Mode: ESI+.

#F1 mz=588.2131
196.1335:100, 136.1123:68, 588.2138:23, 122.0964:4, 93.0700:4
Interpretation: Ranked ion formulas (unconfirmed): C22H38NO17+ (score 0.73, explains 100%). Small ions: 136.1123 C9H14N+. Eluted at 7.4 min.

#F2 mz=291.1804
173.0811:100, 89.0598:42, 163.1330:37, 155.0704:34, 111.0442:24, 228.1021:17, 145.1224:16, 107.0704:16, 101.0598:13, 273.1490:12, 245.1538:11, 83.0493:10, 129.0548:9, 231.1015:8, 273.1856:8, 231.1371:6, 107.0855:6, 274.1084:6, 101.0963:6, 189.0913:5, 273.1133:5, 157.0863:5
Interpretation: [M+H]+ of C14H26O6; a weak lead is 6-[2-(2-butoxyethoxy)ethoxy]-6-oxohexanoic acid, CCCCOCCOCCOC(=O)CCCCC(=O)O or something close to it. Eluted at 7.5 min.
Chance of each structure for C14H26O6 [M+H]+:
0.20 6-[2-(2-butoxyethoxy)ethoxy]-6-oxohexanoic acid, CCCCOCCOCCOC(=O)CCCCC(=O)O
0.80 something else

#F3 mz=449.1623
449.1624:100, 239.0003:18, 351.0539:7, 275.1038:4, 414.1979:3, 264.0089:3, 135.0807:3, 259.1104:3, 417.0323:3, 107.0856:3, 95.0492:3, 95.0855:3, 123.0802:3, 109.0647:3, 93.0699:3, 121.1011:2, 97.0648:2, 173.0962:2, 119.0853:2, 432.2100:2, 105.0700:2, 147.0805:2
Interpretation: Small ions: 135.0807 C9H11O+, 123.0802 C8H11O+, 107.0856 C8H11+, 95.0855 C7H11+, 95.0492 C6H7O+. Eluted at 7.8 min.

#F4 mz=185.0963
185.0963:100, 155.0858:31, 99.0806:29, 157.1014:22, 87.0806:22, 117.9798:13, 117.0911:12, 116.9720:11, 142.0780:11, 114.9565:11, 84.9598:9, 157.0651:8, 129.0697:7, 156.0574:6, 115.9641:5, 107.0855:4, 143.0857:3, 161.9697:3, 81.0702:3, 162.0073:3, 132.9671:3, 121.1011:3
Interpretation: C13H13O+; most likely C13H12O as [M+H]+. No structure assigned. Eluted at 8.0 min.

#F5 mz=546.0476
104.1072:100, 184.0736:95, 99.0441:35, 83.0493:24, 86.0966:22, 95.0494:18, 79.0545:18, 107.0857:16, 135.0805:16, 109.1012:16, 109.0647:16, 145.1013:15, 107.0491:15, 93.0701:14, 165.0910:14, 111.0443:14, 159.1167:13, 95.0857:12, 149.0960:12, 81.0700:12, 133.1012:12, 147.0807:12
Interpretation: Ranked ion formulas (unconfirmed): C18H16N3O17+ (score 0.09, explains 100%). Small ions: 104.1072 C5H14NO+, 99.0441 C5H7O2+, 95.0494 C6H7O+, 86.0966 C5H12N+, 83.0493 C5H7O+. Eluted at 8.0 min.

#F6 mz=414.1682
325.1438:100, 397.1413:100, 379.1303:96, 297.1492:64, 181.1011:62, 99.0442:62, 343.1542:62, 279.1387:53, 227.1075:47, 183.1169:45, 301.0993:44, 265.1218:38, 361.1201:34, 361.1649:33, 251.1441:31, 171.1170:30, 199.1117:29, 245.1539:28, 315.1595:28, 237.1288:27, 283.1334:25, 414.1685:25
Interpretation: Tentative composition C20H29ClNO6+. Eluted at 8.2 min.

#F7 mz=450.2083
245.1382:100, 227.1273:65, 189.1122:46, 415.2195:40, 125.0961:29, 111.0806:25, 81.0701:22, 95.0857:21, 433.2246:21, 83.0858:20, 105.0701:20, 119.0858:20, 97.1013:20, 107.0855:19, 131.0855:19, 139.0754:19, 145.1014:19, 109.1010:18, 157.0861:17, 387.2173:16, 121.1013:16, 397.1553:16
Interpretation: Ranked ion formulas (unconfirmed): C18H32N3O10+ (score 0.62, explains 86%). Top candidate: [M+H]+ of C18H31N3O10. Small ions: 125.0961 C8H13O+, 111.0806 C7H11O+, 95.0857 C7H11+, 83.0858 C6H11+, 81.0701 C6H9+. Eluted at 8.5 min.

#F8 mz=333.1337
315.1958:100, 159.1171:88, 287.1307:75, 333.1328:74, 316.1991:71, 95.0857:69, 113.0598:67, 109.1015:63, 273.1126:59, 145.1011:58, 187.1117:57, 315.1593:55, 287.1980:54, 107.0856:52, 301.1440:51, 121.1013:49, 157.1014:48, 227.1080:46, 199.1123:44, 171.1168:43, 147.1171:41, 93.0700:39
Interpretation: Ion formula C18H21O6+; adduct and structure open. Eluted at 8.7 min.

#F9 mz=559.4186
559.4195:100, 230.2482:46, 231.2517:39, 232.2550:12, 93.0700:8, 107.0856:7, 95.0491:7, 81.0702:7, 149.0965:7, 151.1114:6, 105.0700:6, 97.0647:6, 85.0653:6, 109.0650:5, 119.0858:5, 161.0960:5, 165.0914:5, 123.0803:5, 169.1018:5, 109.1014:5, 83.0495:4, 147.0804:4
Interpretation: Tentative composition C34H56NO5+. The selected precursor is its M+1 isotope peak. Eluted at 8.8 min.

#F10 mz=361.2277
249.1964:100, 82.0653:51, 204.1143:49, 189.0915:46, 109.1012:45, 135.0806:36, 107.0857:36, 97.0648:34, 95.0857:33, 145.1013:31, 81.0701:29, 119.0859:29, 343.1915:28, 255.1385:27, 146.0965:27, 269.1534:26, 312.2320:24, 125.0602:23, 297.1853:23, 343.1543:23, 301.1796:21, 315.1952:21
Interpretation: Small ions: 135.0806 C9H11O+, 109.1012 C8H13+, 107.0857 C8H11+, 97.0648 C6H9O+, 82.0653 C5H8N+. Eluted at 9.0 min.

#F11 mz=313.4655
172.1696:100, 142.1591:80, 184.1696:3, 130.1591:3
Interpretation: Unknown. Eluted at 9.0 min.

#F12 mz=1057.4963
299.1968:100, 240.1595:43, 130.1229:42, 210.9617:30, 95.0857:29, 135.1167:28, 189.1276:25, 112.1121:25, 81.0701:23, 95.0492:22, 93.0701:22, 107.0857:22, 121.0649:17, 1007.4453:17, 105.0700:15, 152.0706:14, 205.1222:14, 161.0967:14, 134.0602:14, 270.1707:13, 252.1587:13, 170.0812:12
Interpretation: Small ions: 135.1167 C10H15+, 130.1229 C7H16NO+, 112.1121 C7H14N+, 95.0857 C7H11+, 81.0701 C6H9+. Eluted at 9.1 min.

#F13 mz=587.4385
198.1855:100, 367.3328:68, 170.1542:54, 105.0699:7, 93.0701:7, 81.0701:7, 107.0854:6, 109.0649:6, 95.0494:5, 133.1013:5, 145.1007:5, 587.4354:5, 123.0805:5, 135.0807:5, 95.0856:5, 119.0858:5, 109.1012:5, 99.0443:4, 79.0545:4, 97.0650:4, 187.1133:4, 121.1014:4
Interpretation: Ranked ion formulas (unconfirmed): C30H59N4O7+ (score 0.78, explains 93%). Small ions: 170.1542 C10H20NO+, 107.0854 C8H11+, 105.0699 C8H9+, 93.0701 C7H9+, 81.0701 C6H9+. Eluted at 9.2 min.

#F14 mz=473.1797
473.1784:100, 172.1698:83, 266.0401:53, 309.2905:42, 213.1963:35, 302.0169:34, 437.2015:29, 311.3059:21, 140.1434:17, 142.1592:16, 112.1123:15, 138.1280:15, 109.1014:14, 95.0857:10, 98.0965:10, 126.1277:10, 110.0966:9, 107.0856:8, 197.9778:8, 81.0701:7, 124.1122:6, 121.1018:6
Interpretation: Small ions: 172.1698 C10H22NO+, 142.1592 C9H20N+, 140.1434 C9H18N+, 138.1280 C9H16N+, 112.1123 C7H14N+. Eluted at 9.3 min.

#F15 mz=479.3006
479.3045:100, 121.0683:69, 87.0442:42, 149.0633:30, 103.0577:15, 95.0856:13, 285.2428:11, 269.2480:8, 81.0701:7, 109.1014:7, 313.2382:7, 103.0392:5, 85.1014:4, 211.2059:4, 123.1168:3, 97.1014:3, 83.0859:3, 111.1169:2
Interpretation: Small ions: 109.1014 C8H13+, 103.0392 C4H7O3+, 95.0856 C7H11+, 87.0442 C4H7O2+, 81.0701 C6H9+. Eluted at 9.5 min.

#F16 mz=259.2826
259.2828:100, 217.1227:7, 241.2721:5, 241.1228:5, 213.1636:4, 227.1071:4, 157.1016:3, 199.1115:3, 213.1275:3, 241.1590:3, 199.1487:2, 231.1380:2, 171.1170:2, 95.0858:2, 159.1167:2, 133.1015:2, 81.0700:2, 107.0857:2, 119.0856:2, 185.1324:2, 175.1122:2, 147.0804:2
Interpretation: Precursor loses H2O to 241.2721. Eluted at 9.7 min.

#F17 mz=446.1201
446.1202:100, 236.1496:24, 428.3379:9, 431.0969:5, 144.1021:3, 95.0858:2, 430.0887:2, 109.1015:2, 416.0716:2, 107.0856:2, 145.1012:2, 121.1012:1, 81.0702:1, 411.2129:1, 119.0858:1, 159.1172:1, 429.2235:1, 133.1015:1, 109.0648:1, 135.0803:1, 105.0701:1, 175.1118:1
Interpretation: Small ions: 145.1012 C11H13+, 144.1021 C7H14NO2+, 109.1015 C8H13+, 107.0856 C8H11+, 95.0858 C7H11+. Eluted at 9.8 min.

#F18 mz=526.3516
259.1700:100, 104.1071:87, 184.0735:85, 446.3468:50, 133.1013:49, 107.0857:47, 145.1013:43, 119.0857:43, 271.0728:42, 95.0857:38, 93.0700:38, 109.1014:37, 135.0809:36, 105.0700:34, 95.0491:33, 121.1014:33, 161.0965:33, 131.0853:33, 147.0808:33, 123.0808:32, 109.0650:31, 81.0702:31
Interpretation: Tentatively the lipid LPC 17:0;O (C25H52NO8P, [M+H]+). A better scan would help confirm this. Eluted at 9.9 min.

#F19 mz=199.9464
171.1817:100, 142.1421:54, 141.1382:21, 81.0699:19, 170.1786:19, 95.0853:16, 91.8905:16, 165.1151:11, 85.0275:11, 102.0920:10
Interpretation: No confident match or formula. Eluted at 10.1 min.

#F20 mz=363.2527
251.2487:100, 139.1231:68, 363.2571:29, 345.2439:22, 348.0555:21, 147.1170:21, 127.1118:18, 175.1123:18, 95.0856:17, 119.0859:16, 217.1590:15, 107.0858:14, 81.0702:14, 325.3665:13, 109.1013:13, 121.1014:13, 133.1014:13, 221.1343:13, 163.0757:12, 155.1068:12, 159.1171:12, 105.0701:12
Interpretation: C22H35O4+; most likely C22H34O4 as [M+H]+. No structure assigned. Eluted at 10.1 min.

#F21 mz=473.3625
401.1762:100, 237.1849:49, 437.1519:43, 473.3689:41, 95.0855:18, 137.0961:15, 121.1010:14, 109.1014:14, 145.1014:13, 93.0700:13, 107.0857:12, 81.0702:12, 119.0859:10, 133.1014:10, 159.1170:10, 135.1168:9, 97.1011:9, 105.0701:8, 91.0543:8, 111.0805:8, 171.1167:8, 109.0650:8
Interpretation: Ion formula C30H49O4+; adduct and structure open. Eluted at 10.4 min.

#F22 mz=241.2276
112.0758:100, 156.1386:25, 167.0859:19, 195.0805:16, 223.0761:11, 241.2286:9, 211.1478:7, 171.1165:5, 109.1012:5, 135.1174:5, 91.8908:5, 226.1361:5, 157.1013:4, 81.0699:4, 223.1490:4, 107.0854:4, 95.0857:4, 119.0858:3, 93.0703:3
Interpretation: Tentative composition C14H29N2O+. Eluted at 10.4 min.

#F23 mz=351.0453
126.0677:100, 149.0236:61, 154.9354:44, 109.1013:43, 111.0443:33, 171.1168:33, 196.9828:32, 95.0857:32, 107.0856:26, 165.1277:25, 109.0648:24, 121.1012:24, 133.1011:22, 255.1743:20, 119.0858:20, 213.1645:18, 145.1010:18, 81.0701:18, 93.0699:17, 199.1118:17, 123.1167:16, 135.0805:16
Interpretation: Ranked ion formulas (unconfirmed): C17H16ClO4S+ (score 0.20, explains 87%). Small ions: 111.0443 C6H7O2+, 109.1013 C8H13+, 109.0648 C7H9O+, 107.0856 C8H11+, 95.0857 C7H11+. Eluted at 10.6 min.

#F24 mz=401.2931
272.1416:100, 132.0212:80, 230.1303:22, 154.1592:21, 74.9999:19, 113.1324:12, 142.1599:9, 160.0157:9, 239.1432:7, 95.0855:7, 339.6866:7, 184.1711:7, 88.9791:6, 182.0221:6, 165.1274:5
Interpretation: Small ions: 165.1274 C11H17O+, 154.1592 C10H20N+, 113.1324 C8H17+, 95.0855 C7H11+. Eluted at 10.9 min.

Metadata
Source given for the study: Ocean Environmental Samples
MS platform: Q Exactive
Method: Q Exactive LC-MS
Study: 220420 PlumesBlooms EnvMetabOrbi
MassIVE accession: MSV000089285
